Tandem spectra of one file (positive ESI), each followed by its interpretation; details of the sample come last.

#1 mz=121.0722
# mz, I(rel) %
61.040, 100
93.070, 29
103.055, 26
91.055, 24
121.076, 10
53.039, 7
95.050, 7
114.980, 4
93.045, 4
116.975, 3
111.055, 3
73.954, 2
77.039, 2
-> The ion at 61.040 would be the monomer if this is a proton-bound dimer. Observed at 726 s.

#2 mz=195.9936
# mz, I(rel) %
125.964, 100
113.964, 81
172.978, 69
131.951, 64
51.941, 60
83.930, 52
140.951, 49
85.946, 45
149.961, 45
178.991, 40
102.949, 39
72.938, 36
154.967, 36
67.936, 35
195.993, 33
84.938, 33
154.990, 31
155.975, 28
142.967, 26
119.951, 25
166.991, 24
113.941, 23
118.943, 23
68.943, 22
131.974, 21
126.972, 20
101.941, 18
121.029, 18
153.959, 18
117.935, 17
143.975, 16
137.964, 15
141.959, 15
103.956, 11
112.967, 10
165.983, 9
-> Likely inorganic or metal-containing ion. Observed at 727 s.

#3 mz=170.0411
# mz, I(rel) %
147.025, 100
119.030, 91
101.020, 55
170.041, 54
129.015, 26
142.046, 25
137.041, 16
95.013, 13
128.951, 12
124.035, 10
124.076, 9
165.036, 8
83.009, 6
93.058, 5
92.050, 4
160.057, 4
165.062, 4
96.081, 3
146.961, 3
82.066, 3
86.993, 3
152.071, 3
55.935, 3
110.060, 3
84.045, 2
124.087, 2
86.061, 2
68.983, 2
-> Best ion formula, uncertain: C5H9NNaO4+. This spectrum alone may not be enough to confirm it. Observed at 728 s.

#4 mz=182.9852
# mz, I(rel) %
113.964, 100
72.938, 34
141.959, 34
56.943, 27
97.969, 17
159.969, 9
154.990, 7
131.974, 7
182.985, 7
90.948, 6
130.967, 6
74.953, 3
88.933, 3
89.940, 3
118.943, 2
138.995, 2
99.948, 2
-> Likely inorganic or metal-containing ion. Observed at 731 s.

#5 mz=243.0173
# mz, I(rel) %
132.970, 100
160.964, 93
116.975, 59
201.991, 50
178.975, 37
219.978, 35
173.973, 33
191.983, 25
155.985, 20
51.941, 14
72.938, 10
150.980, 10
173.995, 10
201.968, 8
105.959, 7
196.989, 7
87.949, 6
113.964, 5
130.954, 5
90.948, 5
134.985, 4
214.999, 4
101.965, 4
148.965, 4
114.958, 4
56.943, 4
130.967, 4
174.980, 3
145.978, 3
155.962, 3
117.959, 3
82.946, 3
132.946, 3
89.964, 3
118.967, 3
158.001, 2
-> Likely inorganic or metal-containing ion. Observed at 732 s.

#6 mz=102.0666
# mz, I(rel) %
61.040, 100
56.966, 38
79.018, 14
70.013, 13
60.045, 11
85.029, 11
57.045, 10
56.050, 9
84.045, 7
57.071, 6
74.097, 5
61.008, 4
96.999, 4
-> Best ion formula, uncertain: C3H8N3O+. This spectrum alone may not be enough to confirm it. Observed at 732 s.
Peak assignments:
  57.045 C2H5N2+ (CH3NO lost)
  60.045 C2H6NO+ (CH2N2 lost)

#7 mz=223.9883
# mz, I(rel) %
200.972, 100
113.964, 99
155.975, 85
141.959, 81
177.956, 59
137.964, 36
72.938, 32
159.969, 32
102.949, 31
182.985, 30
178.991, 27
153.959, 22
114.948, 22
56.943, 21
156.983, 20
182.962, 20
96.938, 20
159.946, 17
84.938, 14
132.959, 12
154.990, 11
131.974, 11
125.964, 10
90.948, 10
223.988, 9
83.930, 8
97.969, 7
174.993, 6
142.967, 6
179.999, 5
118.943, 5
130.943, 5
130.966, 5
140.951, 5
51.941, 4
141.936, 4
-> Likely inorganic or metal-containing ion. Observed at 735 s.

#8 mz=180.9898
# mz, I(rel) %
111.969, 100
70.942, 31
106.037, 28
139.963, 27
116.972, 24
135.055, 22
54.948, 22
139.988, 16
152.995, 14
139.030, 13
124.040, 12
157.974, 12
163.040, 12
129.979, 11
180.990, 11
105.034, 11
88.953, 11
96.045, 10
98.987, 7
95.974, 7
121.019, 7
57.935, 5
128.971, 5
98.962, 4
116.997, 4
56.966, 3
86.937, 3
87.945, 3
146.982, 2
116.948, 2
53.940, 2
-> Likely inorganic or metal-containing ion. Observed at 736 s.

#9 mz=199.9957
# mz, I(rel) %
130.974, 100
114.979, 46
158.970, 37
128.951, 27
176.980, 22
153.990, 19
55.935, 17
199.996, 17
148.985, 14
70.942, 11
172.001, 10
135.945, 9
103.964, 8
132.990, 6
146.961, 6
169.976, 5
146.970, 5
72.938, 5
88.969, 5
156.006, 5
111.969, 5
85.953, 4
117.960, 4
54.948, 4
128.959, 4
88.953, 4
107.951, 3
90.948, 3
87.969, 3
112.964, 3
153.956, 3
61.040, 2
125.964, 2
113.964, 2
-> Likely inorganic or metal-containing ion. Observed at 736 s.

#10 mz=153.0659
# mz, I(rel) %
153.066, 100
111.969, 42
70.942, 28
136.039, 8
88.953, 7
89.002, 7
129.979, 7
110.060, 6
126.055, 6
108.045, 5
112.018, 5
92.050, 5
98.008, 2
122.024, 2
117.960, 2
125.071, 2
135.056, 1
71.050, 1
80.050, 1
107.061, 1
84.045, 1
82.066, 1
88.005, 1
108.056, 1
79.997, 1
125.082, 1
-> The ion is C7H9N2O2+. Observed at 737 s.

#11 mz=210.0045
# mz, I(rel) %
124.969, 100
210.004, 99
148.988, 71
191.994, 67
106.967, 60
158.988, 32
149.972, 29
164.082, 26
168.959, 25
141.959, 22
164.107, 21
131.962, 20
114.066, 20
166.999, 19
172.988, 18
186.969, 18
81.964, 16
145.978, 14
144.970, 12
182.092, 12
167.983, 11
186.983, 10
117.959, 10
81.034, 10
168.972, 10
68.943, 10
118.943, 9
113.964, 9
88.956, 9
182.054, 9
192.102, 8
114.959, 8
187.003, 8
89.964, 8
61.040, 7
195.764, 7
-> Likely inorganic or metal-containing ion. Observed at 737 s.

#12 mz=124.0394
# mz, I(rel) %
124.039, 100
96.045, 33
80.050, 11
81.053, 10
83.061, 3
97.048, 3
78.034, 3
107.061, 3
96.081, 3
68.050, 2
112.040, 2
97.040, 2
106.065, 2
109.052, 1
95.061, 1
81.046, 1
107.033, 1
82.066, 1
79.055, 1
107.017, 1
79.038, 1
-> Likely nicotinic acid, O=C(O)c1cccnc1 (C6H5NO2, [M+H]+). Likely class: Pyridines and derivatives. Observed at 739 s.
Peak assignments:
  68.050 C4H6N+ (C2O2 lost)
  78.034 C5H4N+ (CH2O2 lost)
  80.050 C5H6N+ (CO2 lost)
  96.045 C5H6NO+ (CO lost)
  124.039 C6H6NO2+ precursor
Candidates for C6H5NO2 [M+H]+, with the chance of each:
  nicotinic acid, O=C(O)c1cccnc1 (0.86)
  not listed (0.14)

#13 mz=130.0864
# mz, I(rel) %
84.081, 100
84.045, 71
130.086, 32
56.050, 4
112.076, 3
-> Tentatively Pipecolic acid, O=C(O)C1CCCCN1 (C6H11NO2, [M+H]+). Likely class: Carboxylic acids and derivatives. Observed at 739 s.
Peak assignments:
  84.045 C4H6NO+ (C2H6O lost)
  84.081 C5H10N+ (CH2O2 lost)
  130.086 C6H12NO2+ precursor
Candidates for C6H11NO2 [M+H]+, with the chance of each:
  Pipecolic acid, O=C(O)C1CCCCN1 (0.70)
  not listed (0.30)

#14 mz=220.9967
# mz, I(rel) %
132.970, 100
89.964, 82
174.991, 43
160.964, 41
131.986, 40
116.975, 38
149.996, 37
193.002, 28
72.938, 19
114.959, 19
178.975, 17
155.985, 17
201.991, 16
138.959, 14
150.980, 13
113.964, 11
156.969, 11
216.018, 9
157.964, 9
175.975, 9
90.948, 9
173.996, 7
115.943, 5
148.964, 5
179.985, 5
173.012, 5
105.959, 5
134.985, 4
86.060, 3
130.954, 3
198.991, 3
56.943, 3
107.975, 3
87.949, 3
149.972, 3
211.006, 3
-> Likely inorganic or metal-containing ion. Observed at 741 s.

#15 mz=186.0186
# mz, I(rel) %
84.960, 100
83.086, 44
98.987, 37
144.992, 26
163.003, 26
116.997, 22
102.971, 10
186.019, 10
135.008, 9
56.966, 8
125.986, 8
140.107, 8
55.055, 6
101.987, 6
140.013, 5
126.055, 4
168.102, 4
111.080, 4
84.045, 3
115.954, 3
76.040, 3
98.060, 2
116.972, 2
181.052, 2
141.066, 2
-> No annotation. Observed at 742 s.

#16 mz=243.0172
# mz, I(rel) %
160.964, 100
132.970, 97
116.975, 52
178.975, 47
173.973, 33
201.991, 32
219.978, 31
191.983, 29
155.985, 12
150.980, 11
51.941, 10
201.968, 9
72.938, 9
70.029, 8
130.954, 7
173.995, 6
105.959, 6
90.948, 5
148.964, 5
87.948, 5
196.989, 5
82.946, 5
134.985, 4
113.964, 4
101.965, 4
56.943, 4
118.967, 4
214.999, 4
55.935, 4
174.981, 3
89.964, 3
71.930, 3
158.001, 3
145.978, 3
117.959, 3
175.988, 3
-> Likely inorganic or metal-containing ion. Observed at 742 s.

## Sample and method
Acquired on: Q Exactive Plus
Sample metadata: material: carnitine standard; method: positive mode, Q Exactive Plus; run type: standard
Data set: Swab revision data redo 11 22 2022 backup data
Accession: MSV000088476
